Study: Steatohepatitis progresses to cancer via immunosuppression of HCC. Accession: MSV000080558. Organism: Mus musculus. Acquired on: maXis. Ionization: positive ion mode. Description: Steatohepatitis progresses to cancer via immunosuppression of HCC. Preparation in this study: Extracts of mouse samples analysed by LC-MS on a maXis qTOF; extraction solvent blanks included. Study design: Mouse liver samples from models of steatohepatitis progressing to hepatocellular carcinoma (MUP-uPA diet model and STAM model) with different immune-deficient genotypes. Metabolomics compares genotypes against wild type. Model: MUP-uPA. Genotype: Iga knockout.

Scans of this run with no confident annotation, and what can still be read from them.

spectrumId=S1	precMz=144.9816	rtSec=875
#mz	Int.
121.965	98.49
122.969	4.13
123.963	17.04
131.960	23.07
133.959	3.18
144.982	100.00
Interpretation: Reads as inorganic or metal-containing ion.

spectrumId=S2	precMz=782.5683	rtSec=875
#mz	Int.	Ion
86.094	5.41
146.981	19.80	C2H5NaO4P+
184.074	16.53
467.247	4.95
577.517	9.37
578.533	5.87	C40H68NO+
599.503	24.90
600.512	9.67
643.532	17.59	C41H71O5+
644.519	9.29
723.430	3.66
723.492	26.05	C39H73NaO8P+ (C3H9N lost)
724.486	13.10	C38H72NNaO8P+ (C4H10 lost)
782.568	100.00	precursor
Interpretation: Likely formula C42H82NO8P ([M+Na]+, ion C42H82NNaO8P+).

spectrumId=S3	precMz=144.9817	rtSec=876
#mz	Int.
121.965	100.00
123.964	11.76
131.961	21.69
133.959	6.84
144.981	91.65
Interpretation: Reads as inorganic or metal-containing ion.

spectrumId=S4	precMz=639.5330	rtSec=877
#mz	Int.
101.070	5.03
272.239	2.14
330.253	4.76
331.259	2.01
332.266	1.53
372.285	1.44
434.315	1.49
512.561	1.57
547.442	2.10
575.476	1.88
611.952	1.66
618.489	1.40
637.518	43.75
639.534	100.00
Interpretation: Best ion formula, uncertain: C40H72NaO4+. Another ion of the same compound would help confirm this.

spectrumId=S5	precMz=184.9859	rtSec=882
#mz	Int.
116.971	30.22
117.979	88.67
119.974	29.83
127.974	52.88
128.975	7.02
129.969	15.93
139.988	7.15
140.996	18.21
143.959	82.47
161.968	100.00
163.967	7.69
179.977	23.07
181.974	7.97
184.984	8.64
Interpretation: Reads as inorganic or metal-containing ion.

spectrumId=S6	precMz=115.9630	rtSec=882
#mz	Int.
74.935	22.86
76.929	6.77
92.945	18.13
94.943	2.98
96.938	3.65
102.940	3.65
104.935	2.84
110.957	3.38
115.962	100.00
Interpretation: Reads as inorganic or metal-containing ion. A better scan would help confirm this.

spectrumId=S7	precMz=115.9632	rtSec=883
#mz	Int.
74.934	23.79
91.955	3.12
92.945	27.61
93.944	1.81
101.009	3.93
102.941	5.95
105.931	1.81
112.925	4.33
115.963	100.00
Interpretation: Reads as inorganic or metal-containing ion.

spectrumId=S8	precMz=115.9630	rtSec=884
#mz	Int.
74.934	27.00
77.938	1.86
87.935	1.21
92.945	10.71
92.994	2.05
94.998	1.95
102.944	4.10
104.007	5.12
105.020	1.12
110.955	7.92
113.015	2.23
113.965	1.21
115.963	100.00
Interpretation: Reads as inorganic or metal-containing ion. A better scan would help confirm this.

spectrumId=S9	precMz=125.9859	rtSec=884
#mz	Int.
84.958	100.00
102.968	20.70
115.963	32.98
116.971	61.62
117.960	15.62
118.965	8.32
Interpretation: Reads as inorganic or metal-containing ion.

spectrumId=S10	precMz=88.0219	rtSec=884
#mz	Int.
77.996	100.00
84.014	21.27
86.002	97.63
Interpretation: Best ion formula, uncertain: C3H6NS+. A better scan would help confirm this.

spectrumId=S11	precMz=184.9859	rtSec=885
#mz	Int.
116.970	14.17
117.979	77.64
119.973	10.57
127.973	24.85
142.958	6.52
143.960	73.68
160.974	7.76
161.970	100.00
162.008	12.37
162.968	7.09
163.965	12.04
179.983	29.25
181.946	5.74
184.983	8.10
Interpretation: Reads as inorganic or metal-containing ion.

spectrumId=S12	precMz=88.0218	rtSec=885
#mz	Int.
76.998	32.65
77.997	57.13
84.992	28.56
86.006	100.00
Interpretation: The ion is C3H6NS+. A better scan would help confirm this.

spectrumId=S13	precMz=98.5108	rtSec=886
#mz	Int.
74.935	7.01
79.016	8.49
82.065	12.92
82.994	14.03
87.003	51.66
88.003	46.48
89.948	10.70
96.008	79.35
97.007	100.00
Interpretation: No formula scored well. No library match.

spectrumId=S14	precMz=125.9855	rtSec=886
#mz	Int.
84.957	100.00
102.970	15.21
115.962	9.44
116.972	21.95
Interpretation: Reads as inorganic or metal-containing ion.

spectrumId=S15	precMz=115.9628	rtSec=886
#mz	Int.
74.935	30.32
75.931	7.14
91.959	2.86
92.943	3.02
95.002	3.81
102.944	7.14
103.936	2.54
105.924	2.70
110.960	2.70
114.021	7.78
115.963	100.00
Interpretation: Reads as inorganic or metal-containing ion. A better scan would help confirm this.

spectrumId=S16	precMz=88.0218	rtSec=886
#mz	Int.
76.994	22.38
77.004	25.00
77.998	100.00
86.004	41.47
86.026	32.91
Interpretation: The ion is C3H6NS+. A better scan would help confirm this.

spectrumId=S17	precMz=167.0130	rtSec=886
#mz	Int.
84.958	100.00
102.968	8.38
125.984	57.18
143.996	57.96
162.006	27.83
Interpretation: Reads as inorganic or metal-containing ion.

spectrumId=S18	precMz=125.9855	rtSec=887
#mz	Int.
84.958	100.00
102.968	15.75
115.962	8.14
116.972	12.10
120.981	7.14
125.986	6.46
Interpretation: Reads as inorganic or metal-containing ion.

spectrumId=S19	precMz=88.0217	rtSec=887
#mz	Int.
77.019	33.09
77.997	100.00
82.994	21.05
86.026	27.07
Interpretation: Best ion formula, uncertain: C3H6NS+.

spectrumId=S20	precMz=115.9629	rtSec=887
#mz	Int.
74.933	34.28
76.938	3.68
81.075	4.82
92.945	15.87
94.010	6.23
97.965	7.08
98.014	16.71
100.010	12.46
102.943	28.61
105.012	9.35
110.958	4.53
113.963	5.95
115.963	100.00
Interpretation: Reads as inorganic or metal-containing ion. A better scan would help confirm this.

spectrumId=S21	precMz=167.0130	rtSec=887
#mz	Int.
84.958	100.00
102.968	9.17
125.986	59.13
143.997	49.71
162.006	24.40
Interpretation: Reads as inorganic or metal-containing ion.

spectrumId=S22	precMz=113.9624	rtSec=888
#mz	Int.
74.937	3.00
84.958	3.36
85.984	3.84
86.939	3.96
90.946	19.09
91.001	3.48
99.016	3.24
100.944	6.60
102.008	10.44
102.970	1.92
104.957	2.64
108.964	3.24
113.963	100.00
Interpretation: Probably not a sample metabolite as such: iron adduct ion, FeC2H4NO+. A better scan would help confirm this.

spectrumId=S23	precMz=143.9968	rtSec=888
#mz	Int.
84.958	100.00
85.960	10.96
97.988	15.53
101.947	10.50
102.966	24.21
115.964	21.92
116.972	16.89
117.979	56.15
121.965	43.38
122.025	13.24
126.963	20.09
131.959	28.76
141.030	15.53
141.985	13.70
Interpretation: Reads as inorganic or metal-containing ion.

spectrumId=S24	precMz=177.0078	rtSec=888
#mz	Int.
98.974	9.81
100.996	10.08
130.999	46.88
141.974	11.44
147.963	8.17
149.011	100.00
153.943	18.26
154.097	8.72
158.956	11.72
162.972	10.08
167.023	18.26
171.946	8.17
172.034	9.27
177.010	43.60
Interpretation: Reads as metal adduct ion. A better scan would help confirm this.

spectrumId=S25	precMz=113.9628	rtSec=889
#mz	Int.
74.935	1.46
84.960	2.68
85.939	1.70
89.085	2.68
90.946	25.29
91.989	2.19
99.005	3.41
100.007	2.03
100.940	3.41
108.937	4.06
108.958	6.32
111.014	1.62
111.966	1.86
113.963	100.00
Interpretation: Probably not a sample metabolite as such: iron adduct ion, FeC2H4NO+. A better scan would help confirm this.

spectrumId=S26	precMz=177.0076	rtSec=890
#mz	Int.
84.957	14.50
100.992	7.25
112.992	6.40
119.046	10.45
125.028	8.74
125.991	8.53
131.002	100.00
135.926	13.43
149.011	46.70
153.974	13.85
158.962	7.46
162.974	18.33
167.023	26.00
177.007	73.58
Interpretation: Reads as metal adduct ion. A better scan would help confirm this.

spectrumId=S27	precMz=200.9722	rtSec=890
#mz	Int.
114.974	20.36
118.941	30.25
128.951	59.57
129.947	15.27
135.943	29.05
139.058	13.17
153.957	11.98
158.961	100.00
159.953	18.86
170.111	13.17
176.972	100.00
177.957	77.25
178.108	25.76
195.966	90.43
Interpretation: Reads as inorganic or metal-containing ion.

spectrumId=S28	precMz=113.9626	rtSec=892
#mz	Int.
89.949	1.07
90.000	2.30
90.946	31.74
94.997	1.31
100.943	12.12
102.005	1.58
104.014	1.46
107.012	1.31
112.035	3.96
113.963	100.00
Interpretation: Probably not a sample metabolite as such: iron adduct ion, FeC2H4NO+. A better scan would help confirm this.

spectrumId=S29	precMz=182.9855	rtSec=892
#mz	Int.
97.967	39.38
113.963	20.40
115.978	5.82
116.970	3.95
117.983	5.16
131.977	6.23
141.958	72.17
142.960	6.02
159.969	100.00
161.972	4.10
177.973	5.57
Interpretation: Reads as inorganic or metal-containing ion.
